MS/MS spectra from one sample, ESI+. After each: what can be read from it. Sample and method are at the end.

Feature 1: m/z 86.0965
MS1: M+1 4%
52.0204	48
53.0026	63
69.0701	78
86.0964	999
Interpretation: Composition C5H12N+; not identified further. It comes off at 414 s. CE 30.

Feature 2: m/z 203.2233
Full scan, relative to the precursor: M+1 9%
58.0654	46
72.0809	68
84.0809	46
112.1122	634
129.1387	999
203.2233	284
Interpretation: Likely formula C10H26N4 ([M+H]+, ion C10H27N4+). Class: Organonitrogen compounds. (p = 0.99). It comes off at 416 s. CE 30.
Assigned peaks: 58.0654 C3H8N+; 72.0809 C4H10N+; 84.0809 C5H10N+; 129.1387 C7H17N2+ loss of C3H10N2; 203.2233 C10H27N4+ (precursor)
Chance of each structure for C10H26N4 [M+H]+: Spermine, NCCCNCCCCNCCCN, p=0.30; not listed, p=0.70

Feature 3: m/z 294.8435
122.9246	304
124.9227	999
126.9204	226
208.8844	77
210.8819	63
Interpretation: Reads as inorganic or metal-containing ion. (p = 0.80). It comes off at 417 s. CE 30.

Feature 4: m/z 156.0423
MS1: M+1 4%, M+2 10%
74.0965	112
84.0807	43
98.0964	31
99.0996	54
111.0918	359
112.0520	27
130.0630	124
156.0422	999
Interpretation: Best ion formula, uncertain: C5H11KNO2+. This spectrum alone may not be enough to confirm it. It comes off at 418 s. CE 30.

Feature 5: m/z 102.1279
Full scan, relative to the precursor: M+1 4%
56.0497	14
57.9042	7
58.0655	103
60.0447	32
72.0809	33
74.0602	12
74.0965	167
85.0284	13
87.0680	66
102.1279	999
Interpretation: Likely formula C6H15N ([M+H]+, ion C6H16N+). Class: Organonitrogen compounds. (p = 0.89). It comes off at 419 s. CE 30.
Assigned peaks: 58.0655 C3H8N+ loss of C3H8; 72.0809 C4H10N+ loss of C2H6; 74.0965 C4H12N+ loss of C2H4; 102.1279 C6H16N+ (precursor)
Chance of each structure for C6H15N [M+H]+: Triethylamine, CCN(CC)CC, p=0.44; not listed, p=0.56

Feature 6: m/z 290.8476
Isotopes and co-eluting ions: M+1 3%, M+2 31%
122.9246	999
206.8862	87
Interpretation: Reads as inorganic or metal-containing ion. This scan alone may not settle the call. (p = 0.78). It comes off at 419 s. CE 30.

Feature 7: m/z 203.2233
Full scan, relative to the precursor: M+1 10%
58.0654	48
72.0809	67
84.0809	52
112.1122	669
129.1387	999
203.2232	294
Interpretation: Likely formula C10H26N4 ([M+H]+, ion C10H27N4+). Class: Organonitrogen compounds. (p = 0.99). It comes off at 419 s. CE 30.
Assigned peaks: 58.0654 C3H8N+; 72.0809 C4H10N+; 84.0809 C5H10N+; 129.1387 C7H17N2+ loss of C3H10N2; 203.2232 C10H27N4+ (precursor)
Chance of each structure for C10H26N4 [M+H]+: Spermine, NCCCNCCCCNCCCN, p=0.30; not listed, p=0.70

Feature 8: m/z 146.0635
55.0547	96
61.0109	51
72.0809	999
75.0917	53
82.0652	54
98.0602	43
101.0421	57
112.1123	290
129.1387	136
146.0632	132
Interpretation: Likely formula C6H11NOS ([M+H]+, ion C6H12NOS+). (p = 0.90) The spectrum may be mixed. It comes off at 421 s. CE 30.
Assigned peaks: 55.0547 C4H7+ loss of C2H5NOS; 61.0109 C2H5S+ loss of C4H7NO; 72.0809 C4H10N+ loss of C2H2OS; 82.0652 C5H8N+ loss of CH4OS; 98.0602 C5H8NO+ loss of CH4S; 101.0421 C5H9S+ loss of CH3NO; 146.0632 C6H12NOS+ (precursor)
Chance of each structure for C6H11NOS [M+H]+: 2-propan-2-yl-1,3-thiazolidin-4-one, CC(C)C1NC(=O)CS1, p=0.07; 6,6-dimethylthiomorpholin-3-one, CC1(C)CNC(=O)CS1, p=0.05; 2-propyl-1,3-thiazolidin-4-one, CCCC1NC(=O)CS1, p=0.04; not listed, p=0.84

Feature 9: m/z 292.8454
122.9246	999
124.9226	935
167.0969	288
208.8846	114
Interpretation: Reads as inorganic or metal-containing ion. (p = 0.80). It comes off at 421 s. CE 30.

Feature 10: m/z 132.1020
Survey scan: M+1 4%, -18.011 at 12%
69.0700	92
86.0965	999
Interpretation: Likely formula C6H13NO2 ([M+H]+, ion C6H14NO2+). (p = 0.86). It comes off at 423 s. CE 30.
Assigned peaks: 69.0700 C5H9+ loss of CH5NO2; 86.0965 C5H12N+ loss of CH2O2
Chance of each structure for C6H13NO2 [M+H]+: Leucine, CC(C)CC(N)C(=O)O, p=0.36; Isoleucine, CCC(C)C(N)C(=O)O, p=0.06; not listed, p=0.58

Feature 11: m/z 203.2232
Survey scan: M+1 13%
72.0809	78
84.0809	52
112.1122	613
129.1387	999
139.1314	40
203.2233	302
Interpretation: Likely formula C10H26N4 ([M+H]+, ion C10H27N4+). Class: Organonitrogen compounds. (p = 0.99). It comes off at 423 s. CE 30.
Assigned peaks: 72.0809 C4H10N+; 84.0809 C5H10N+; 129.1387 C7H17N2+ loss of C3H10N2; 203.2233 C10H27N4+ (precursor)
Chance of each structure for C10H26N4 [M+H]+: Spermine, NCCCNCCCCNCCCN, p=0.30; not listed, p=0.70

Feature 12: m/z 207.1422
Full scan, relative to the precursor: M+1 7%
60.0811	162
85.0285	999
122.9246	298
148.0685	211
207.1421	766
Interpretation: Mass differences fit C3H9N to 148.0685. It comes off at 423 s. CE 30.

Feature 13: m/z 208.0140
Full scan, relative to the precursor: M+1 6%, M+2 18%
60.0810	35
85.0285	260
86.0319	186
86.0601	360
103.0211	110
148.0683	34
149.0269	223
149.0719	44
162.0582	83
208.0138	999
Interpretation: Unassigned. It comes off at 424 s. CE 30.

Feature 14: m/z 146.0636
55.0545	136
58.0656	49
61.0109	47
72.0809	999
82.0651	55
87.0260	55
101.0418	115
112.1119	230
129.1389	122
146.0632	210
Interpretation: Tentatively 5-methylsulfinylpentyl nitrile, C[S+]([O-])CCCCC#N or a related isomer (C6H11NOS, [M+H]+). (p = 0.51) The spectrum may be mixed. It comes off at 424 s. CE 30.
Assigned peaks: 55.0545 C4H7+ loss of C2H5NOS; 58.0656 C3H8N+ loss of C3H4OS; 61.0109 C2H5S+ loss of C4H7NO; 72.0809 C4H10N+ loss of C2H2OS; 82.0651 C5H8N+ loss of CH4OS; 87.0260 C4H7S+ loss of C2H5NO; 101.0418 C5H9S+ loss of CH3NO; 146.0632 C6H12NOS+ (precursor)
Chance of each structure for C6H11NOS [M+H]+: 5-methylsulfinylpentyl nitrile, C[S+]([O-])CCCCC#N, p=0.38; not listed, p=0.62

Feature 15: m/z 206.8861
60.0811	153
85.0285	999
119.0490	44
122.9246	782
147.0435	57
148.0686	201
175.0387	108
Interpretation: Reads as inorganic or metal-containing ion. This scan alone may not settle the call. (p = 0.78) The spectrum may be mixed. It comes off at 424 s. CE 30.

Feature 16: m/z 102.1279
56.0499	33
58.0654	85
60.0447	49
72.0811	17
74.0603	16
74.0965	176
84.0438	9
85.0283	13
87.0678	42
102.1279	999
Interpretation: Tentatively Triethylamine, CCN(CC)CC (C6H15N, [M+H]+). Class: Organonitrogen compounds. (p = 0.69). It comes off at 425 s. CE 30.
Assigned peaks: 58.0654 C3H8N+ loss of C3H8; 72.0811 C4H10N+ loss of C2H6; 74.0965 C4H12N+ loss of C2H4; 102.1279 C6H16N+ (precursor)
Chance of each structure for C6H15N [M+H]+: Triethylamine, CCN(CC)CC, p=0.69; hexylamine, CCCCCCN, p=0.05; not listed, p=0.26

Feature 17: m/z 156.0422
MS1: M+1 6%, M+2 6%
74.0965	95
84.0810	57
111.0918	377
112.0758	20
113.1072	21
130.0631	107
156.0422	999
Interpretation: Not annotated. It comes off at 425 s. CE 30.

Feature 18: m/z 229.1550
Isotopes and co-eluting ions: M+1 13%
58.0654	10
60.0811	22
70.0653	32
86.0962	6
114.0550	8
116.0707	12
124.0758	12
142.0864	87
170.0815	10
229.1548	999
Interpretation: Likely Tmap, CC(C(=O)N1CCCC1C(=O)[O-])[N+](C)(C)C (C11H21N2O3, [M]+). Class: Carboxylic acids and derivatives. (p = 0.70). It comes off at 426 s. CE 30.
Assigned peaks: 58.0654 C3H8N+; 60.0811 C3H10N+ protonated trimethylamine; 70.0653 C4H8N+ pyrrolinium (proline/pyrrolidine immonium); 86.0962 C5H12N+; 114.0550 C5H8NO2+; 116.0707 C5H10NO2+; 124.0758 C7H10NO+; 142.0864 C7H12NO2+ loss of C4H9NO; 170.0815 C8H12NO3+ loss of C3H9N; 229.1548 C11H21N2O3+ (precursor)
Chance of each structure for C11H20N2O3 [M]+: Tmap, CC(C(=O)N1CCCC1C(=O)[O-])[N+](C)(C)C, p=0.70; not listed, p=0.30

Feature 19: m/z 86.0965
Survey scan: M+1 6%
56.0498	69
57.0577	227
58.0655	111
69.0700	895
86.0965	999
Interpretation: Likely formula C5H11N ([M+H]+, ion C5H12N+). (p = 0.82). It comes off at 427 s. CE 30.
Assigned peaks: 56.0498 C3H6N+ loss of C2H6; 58.0655 C3H8N+ loss of C2H4; 69.0700 C5H9+ loss of NH3; 86.0965 C5H12N+ (precursor)

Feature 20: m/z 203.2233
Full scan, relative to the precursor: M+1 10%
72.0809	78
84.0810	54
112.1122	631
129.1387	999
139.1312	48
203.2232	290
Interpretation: Likely formula C10H26N4 ([M+H]+, ion C10H27N4+). Class: Organonitrogen compounds. (p = 0.99). It comes off at 427 s. CE 30.
Assigned peaks: 72.0809 C4H10N+; 84.0810 C5H10N+; 129.1387 C7H17N2+ loss of C3H10N2; 203.2232 C10H27N4+ (precursor)
Chance of each structure for C10H26N4 [M+H]+: Spermine, NCCCNCCCCNCCCN, p=0.30; not listed, p=0.70

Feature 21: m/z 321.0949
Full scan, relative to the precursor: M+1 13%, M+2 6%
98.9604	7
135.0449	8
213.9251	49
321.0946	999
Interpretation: Composition C11H22KO8+; not identified further. Another ion of the same compound would help confirm this. It comes off at 427 s. CE 30.

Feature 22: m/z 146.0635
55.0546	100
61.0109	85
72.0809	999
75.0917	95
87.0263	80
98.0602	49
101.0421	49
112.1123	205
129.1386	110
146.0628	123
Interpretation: Likely formula C6H11NOS ([M+H]+, ion C6H12NOS+). (p = 0.89) The spectrum may be mixed. It comes off at 428 s. CE 30.
Assigned peaks: 55.0546 C4H7+ loss of C2H5NOS; 61.0109 C2H5S+ loss of C4H7NO; 72.0809 C4H10N+ loss of C2H2OS; 87.0263 C4H7S+ loss of C2H5NO; 98.0602 C5H8NO+ loss of CH4S; 101.0421 C5H9S+ loss of CH3NO; 146.0628 C6H12NOS+ (precursor)
Chance of each structure for C6H11NOS [M+H]+: 2-propan-2-yl-1,3-thiazolidin-4-one, CC(C)C1NC(=O)CS1, p=0.07; 6,6-dimethylthiomorpholin-3-one, CC1(C)CNC(=O)CS1, p=0.05; 2-propyl-1,3-thiazolidin-4-one, CCCC1NC(=O)CS1, p=0.04; not listed, p=0.84

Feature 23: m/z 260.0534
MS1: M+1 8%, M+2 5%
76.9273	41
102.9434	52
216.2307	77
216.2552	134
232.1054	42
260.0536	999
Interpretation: Composition C11H11NNaO5+; not identified further. Another ion of the same compound would help confirm this. It comes off at 428 s. CE 30.

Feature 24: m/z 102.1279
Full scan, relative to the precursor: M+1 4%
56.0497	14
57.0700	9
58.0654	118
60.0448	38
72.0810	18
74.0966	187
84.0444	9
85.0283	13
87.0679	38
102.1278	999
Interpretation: Best ion formula, uncertain: C6H16N+. Class: Organonitrogen compounds. (p = 0.66). It comes off at 428 s. CE 30.
Assigned peaks: 57.0700 C4H9+ loss of C2H7N; 58.0654 C3H8N+ loss of C3H8; 72.0810 C4H10N+ loss of C2H6; 74.0966 C4H12N+ loss of C2H4; 102.1278 C6H16N+ (precursor)
Chance of each structure for C6H15N [M+H]+: Triethylamine, CCN(CC)CC, p=0.39; not listed, p=0.61

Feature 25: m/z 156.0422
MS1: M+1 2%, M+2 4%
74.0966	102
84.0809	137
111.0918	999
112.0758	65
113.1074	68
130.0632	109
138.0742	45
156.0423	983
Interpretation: Unassigned. It comes off at 429 s. CE 30.

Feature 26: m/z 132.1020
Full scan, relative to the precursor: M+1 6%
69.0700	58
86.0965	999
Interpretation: Likely formula C6H13NO2 ([M+H]+, ion C6H14NO2+). Class: Carboxylic acids and derivatives. (p = 0.86). It comes off at 429 s. CE 30.
Assigned peaks: 69.0700 C5H9+ loss of CH5NO2; 86.0965 C5H12N+ loss of CH2O2
Chance of each structure for C6H13NO2 [M+H]+: Norleucine, CCCCC(N)C(=O)O, p=0.30; Leucine, CC(C)CC(N)C(=O)O, p=0.09; not listed, p=0.61

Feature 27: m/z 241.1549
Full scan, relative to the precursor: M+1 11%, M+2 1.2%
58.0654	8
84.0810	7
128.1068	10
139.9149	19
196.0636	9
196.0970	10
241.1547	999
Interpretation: Composition C12H21N2O3+; not identified further. This scan alone may not settle the call. (p = 0.95). It comes off at 430 s. CE 30.
Assigned peaks: 58.0654 C3H8N+; 84.0810 C5H10N+; 128.1068 C7H14NO+; 196.0970 C10H14NO3+ loss of C2H7N; 241.1547 C12H21N2O3+ (precursor)

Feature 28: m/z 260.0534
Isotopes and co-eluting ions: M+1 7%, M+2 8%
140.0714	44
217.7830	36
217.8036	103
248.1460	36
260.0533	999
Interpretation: Composition C11H11NNaO5+; not identified further. Another ion of the same compound would help confirm this. It comes off at 431 s. CE 30.

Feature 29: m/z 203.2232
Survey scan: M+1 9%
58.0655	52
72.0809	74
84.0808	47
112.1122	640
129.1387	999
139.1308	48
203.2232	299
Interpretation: Likely formula C10H26N4 ([M+H]+, ion C10H27N4+). Class: Organonitrogen compounds. (p = 0.99). It comes off at 431 s. CE 30.
Assigned peaks: 58.0655 C3H8N+; 72.0809 C4H10N+; 84.0808 C5H10N+; 129.1387 C7H17N2+ loss of C3H10N2; 203.2232 C10H27N4+ (precursor)
Chance of each structure for C10H26N4 [M+H]+: Spermine, NCCCNCCCCNCCCN, p=0.30; not listed, p=0.70

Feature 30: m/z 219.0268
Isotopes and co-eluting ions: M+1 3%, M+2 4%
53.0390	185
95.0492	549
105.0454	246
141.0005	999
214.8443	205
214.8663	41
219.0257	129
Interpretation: Small ions: 95.0492 C6H7O+, 53.0390 C4H5+. It comes off at 432 s. CE 30.

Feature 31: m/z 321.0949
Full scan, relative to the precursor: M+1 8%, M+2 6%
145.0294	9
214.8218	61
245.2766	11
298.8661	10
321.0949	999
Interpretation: Composition C11H22KO8+; not identified further. Another ion of the same compound would help confirm this. It comes off at 432 s. CE 30.

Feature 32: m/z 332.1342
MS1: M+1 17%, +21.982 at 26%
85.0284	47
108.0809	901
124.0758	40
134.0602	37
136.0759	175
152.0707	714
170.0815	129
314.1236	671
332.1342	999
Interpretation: Tentatively Pyridoxine + O-Hex, Cc1ncc(COC2OC(CO)C(O)C(O)C2O)c(CO)c1O or a related isomer (C14H21NO8, [M+H]+). (p = 0.68). It comes off at 432 s. CE 30.
Assigned peaks: 85.0284 C4H5O2+; 108.0809 C7H10N+; 124.0758 C7H10NO+; 134.0602 C8H8NO+; 136.0759 C8H10NO+; 152.0707 C8H10NO2+; 170.0815 C8H12NO3+; 314.1236 C14H20NO7+ loss of H2O; 332.1342 C14H22NO8+ (precursor)
Chance of each structure for C14H21NO8 [M+H]+: Pyridoxine + O-Hex, Cc1ncc(COC2OC(CO)C(O)C(O)C2O)c(CO)c1O, p=0.24; Cc1ncc(COCC2OC(O)C(O)C(O)C2O)c(CO)c1O, p=0.06; Cc1ncc(COC2(CO)OC(CO)C(O)C2O)c(CO)c1O, p=0.04; not listed, p=0.66

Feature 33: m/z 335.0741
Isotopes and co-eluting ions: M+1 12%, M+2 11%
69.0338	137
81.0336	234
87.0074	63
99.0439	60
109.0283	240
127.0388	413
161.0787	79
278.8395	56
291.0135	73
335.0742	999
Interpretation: Ranked ion formulas (unconfirmed): C9H20O11P+, score 0.56; C14H16NaO8+, score 0.42. If right, neutral C9H19O11P, [M+H]+. If C9H20O11P+: peaks explained: 127.0388 C6H7O3+, 109.0283 C6H5O2+, 99.0439 C5H7O2+, 87.0074 C3H3O3+, 81.0336 C5H5O+, 69.0338 C4H5O+. It comes off at 432 s. CE 30.

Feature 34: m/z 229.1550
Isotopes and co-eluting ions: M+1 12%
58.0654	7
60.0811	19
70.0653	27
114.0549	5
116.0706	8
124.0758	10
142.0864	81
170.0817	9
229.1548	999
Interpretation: Likely Tmap, CC(C(=O)N1CCCC1C(=O)[O-])[N+](C)(C)C (C11H21N2O3, [M]+). (p = 0.71). It comes off at 433 s. CE 30.
Assigned peaks: 58.0654 C3H8N+; 60.0811 C3H10N+ protonated trimethylamine; 70.0653 C4H8N+ pyrrolinium (proline/pyrrolidine immonium); 114.0549 C5H8NO2+; 116.0706 C5H10NO2+; 124.0758 C7H10NO+; 142.0864 C7H12NO2+ loss of C4H9NO; 170.0817 C8H12NO3+ loss of C3H9N; 229.1548 C11H21N2O3+ (precursor)
Chance of each structure for C11H20N2O3 [M]+: Tmap, CC(C(=O)N1CCCC1C(=O)[O-])[N+](C)(C)C, p=0.71; not listed, p=0.29

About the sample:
Source: Arabidopsis thaliana
Mass spectrometer: Thermo Q Exactive HF hybrid Orbitrap
Sample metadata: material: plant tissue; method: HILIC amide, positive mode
Data set: Arabidopsis Nit1 knockout metabolomics
Repository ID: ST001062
